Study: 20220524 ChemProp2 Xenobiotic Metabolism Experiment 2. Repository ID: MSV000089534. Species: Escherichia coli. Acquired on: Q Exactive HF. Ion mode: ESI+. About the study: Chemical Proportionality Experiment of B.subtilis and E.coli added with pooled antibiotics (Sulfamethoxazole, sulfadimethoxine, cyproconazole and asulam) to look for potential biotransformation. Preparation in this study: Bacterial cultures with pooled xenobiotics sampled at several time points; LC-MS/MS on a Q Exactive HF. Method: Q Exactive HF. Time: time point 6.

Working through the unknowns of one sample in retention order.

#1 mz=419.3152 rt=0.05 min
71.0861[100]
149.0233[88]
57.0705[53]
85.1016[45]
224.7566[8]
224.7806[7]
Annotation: Likely formula C26H42O4 ([M+H]+, ion C26H43O4+).
Annotated peaks: 57.0705 C4H9+; 71.0861 C5H11+; 85.1016 C6H13+; 149.0233 C8H5O3+
Possible structures for C26H42O4 [M+H]+ (probability): Diisononyl phthalate, CC(C)CCCCCCOC(=O)c1ccccc1C(=O)OCCCCCCC(C)C, p=0.30; Bis(3,5,5-trimethylhexyl) phthalate, CC(CCOC(=O)c1ccccc1C(=O)OCCC(C)CC(C)(C)C)CC(C)(C)C, p=0.05; bis(2,4-dimethylheptyl) benzene-1,2-dicarboxylate, CCCC(C)CC(C)COC(=O)c1ccccc1C(=O)OCC(C)CC(C)CCC, p=0.03; not listed, p=0.62

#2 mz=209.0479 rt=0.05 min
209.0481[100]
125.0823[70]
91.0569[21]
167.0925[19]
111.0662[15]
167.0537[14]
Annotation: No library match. No confident formula. Low-mass fragments fit 111.0662 C4H7N4+.

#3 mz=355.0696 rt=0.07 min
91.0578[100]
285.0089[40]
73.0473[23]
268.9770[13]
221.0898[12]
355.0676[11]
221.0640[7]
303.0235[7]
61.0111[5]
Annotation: Reads as siloxane background ion.

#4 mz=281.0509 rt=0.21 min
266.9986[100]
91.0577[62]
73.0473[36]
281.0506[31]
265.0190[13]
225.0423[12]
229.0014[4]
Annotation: Reads as siloxane background ion.

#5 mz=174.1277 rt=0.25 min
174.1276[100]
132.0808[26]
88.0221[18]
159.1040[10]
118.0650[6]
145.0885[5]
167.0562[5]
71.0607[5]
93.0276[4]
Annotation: Likely 2,2,4-Trimethyl-1,2-dihydroquinoline, CC1=CC(C)(C)Nc2ccccc21 or a close isomer (C12H15N, [M+H]+).
Annotated peaks: 118.0650 C8H8N+ loss of C4H8; 132.0808 C9H10N+ loss of C3H6; 145.0885 C10H11N+•; 159.1040 C11H13N+•; 174.1276 C12H16N+ (precursor)
Possible structures for C12H15N [M+H]+ (probability): 2,2,4-Trimethyl-1,2-dihydroquinoline, CC1=CC(C)(C)Nc2ccccc21, p=0.41; not listed, p=0.59

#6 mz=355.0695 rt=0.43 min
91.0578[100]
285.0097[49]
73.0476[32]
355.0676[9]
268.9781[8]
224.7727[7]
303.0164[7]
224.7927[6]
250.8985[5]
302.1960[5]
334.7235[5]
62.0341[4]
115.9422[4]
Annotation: Reads as siloxane background ion.

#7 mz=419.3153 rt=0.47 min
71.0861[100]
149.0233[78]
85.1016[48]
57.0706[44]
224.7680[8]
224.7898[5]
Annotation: Likely formula C26H42O4 ([M+H]+, ion C26H43O4+).
Annotated peaks: 57.0706 C4H9+; 71.0861 C5H11+; 85.1016 C6H13+; 149.0233 C8H5O3+
Possible structures for C26H42O4 [M+H]+ (probability): Diisononyl phthalate, CC(C)CCCCCCOC(=O)c1ccccc1C(=O)OCCCCCCC(C)C, p=0.30; Bis(3,5,5-trimethylhexyl) phthalate, CC(CCOC(=O)c1ccccc1C(=O)OCCC(C)CC(C)(C)C)CC(C)(C)C, p=0.05; bis(2,4-dimethylheptyl) benzene-1,2-dicarboxylate, CCCC(C)CC(C)COC(=O)c1ccccc1C(=O)OCC(C)CC(C)CCC, p=0.03; not listed, p=0.62

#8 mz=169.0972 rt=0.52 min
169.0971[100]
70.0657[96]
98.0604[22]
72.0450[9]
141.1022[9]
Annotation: Tentatively Cyclo(-Ala-Pro), CC1N=C(O)C2CCCN2C1=O or a related isomer (C8H12N2O2, [M+H]+).
Annotated peaks: 70.0657 C4H8N+ loss of C4H5NO2; 72.0450 C3H6NO+ loss of C5H7NO; 98.0604 C5H8NO+ loss of C3H5NO; 141.1022 C7H13N2O+ loss of CO; 169.0971 C8H13N2O2+ (precursor)
Possible structures for C8H12N2O2 [M+H]+ (probability): Cyclo(-Ala-Pro), CC1N=C(O)C2CCCN2C1=O, p=0.42; not listed, p=0.58

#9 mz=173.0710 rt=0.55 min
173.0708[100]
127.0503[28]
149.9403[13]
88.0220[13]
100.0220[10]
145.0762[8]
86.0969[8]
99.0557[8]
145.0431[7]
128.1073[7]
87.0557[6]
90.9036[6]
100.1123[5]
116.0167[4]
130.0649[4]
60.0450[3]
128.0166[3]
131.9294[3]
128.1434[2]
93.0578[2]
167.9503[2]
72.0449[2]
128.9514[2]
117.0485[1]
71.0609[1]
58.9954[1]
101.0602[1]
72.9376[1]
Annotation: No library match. No confident formula. Mass differences fit CO to 145.0762, HNCO to 130.0649. Low-mass fragments fit 145.0762 C9H9N2+, 130.0649 C9H8N+, 99.0557 C4H7N2O+, 72.0449 C3H6NO+, 71.0609 C3H7N2+.

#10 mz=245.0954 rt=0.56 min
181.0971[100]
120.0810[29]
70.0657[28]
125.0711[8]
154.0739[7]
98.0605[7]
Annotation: Tentatively Cyclo(L-Pro-OMet), C[S+]([O-])CCC1NC(=O)C2CCCN2C1=O or a related isomer (C10H16N2O3S, [M+H]+).
Annotated peaks: 70.0657 C4H8N+; 98.0605 C5H8NO+; 120.0810 C8H10N+; 125.0711 C6H9N2O+; 181.0971 C9H13N2O2+ loss of CH4OS
Possible structures for C10H16N2O3S [M+H]+ (probability): Cyclo(L-Pro-OMet), C[S+]([O-])CCC1NC(=O)C2CCCN2C1=O, p=0.56; not listed, p=0.44

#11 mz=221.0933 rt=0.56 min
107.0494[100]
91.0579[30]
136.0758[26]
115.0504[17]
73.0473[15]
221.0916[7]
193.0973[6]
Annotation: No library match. No confident formula. Low-mass fragments fit 136.0758 C8H10NO+, 115.0504 C4H7N2O2+, 107.0494 C7H7O+. Often a marker: 136.0758 (tyrosine immonium); isomers are possible.

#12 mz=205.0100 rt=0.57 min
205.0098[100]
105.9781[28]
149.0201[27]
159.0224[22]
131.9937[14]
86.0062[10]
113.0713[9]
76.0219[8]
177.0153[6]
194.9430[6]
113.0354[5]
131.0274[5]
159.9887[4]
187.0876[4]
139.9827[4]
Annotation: Tentatively 3,4-dithia-7,9-diazabicyclo[4.2.2]decane-8,10-dione, O=C1NC2CSSCC1NC2=O or a related isomer (C6H8N2O2S2, [M+H]+).
Annotated peaks: 76.0219 C2H6NS+; 86.0062 C3H4NS+; 105.9781 C2H4NS2+ loss of C4H5NO2; 113.0354 C4H5N2O2+ loss of C2H4S2; 113.0713 C5H9N2O+ loss of COS2; 131.0274 C4H7N2OS+ loss of C2H2OS; 131.9937 C4H6NS2+ loss of C2H3NO2; 139.9827 C2H6NO2S2+ loss of C4H3N; 149.0201 C4H9N2S2+ loss of C2O2; 159.0224 C5H7N2O2S+ loss of CH2S; 159.9887 C5H6NOS2+ loss of CH3NO; 177.0153 C5H9N2OS2+ loss of CO; 205.0098 C6H9N2O2S2+ (precursor)
Possible structures for C6H8N2O2S2 [M+H]+ (probability): 3,4-dithia-7,9-diazabicyclo[4.2.2]decane-8,10-dione, O=C1NC2CSSCC1NC2=O, p=0.53; not listed, p=0.47

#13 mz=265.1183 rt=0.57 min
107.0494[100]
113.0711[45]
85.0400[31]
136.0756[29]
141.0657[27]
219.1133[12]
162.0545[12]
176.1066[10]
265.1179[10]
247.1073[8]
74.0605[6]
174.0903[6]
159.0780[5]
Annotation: Tentatively CC(O)C1NC(=O)C(Cc2ccc(O)cc2)NC1=O or a related isomer (C13H16N2O4, [M+H]+).
Annotated peaks: 74.0605 C3H8NO+; 85.0400 C3H5N2O+; 107.0494 C7H7O+; 113.0711 C5H9N2O+; 136.0756 C8H10NO+; 141.0657 C6H9N2O2+; 162.0545 C9H8NO2+; 176.1066 C11H14NO+ loss of C2H3NO3; 219.1133 C12H15N2O2+ loss of CH2O2; 247.1073 C13H15N2O3+ loss of H2O; 265.1179 C13H17N2O4+ (precursor)
Possible structures for C13H16N2O4 [M+H]+ (probability): CC(O)C1NC(=O)C(Cc2ccc(O)cc2)NC1=O, p=0.60; O=C1NC(Cc2ccc(O)cc2)C(=O)NC1CCO (in silico), p=0.04; not listed, p=0.36

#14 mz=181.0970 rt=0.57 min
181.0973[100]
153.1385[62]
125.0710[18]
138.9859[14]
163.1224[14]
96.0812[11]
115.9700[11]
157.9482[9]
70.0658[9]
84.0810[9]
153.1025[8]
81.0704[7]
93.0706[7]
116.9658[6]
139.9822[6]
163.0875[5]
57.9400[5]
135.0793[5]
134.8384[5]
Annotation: Best ion formula, uncertain: C9H13N2O2+. This spectrum alone may not be enough to confirm it.

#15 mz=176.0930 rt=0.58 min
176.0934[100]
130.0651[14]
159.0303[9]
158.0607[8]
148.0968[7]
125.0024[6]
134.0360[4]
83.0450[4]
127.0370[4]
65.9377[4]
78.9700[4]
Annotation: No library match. No confident formula. Low-mass fragments fit 148.0968 C6H14NO3+, 130.0651 C9H8N+. Often a marker: 130.0651 (indole methylene); isomers are possible.

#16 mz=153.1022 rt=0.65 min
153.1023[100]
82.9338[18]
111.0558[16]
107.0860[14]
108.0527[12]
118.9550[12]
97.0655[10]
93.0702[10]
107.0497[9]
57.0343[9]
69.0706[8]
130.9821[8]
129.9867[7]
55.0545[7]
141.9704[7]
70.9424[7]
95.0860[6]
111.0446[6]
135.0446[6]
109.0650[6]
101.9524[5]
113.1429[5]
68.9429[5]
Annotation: Best ion formula, uncertain: C8H13N2O+.

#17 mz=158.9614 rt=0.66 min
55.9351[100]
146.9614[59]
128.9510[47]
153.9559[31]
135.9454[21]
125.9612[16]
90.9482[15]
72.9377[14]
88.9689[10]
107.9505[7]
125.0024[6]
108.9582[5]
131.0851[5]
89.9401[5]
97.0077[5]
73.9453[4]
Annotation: Reads as inorganic or metal-containing ion.

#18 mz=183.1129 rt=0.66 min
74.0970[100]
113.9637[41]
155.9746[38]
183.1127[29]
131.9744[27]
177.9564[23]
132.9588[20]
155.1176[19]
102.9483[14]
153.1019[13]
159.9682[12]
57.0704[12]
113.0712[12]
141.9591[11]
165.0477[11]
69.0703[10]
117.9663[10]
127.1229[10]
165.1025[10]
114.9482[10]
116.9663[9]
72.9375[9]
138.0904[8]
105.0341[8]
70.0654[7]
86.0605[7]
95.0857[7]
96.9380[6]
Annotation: Likely formula C9H14N2O2 ([M+H]+, ion C9H15N2O2+).

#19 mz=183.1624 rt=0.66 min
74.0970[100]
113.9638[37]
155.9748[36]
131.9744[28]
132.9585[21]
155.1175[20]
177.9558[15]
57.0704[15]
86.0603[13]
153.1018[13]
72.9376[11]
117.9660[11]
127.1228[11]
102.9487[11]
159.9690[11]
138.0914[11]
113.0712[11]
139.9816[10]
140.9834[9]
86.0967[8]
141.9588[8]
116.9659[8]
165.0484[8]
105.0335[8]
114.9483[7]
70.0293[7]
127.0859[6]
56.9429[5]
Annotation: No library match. No confident formula. Low-mass fragments fit 86.0967 C5H12N+, 74.0970 C4H12N+.
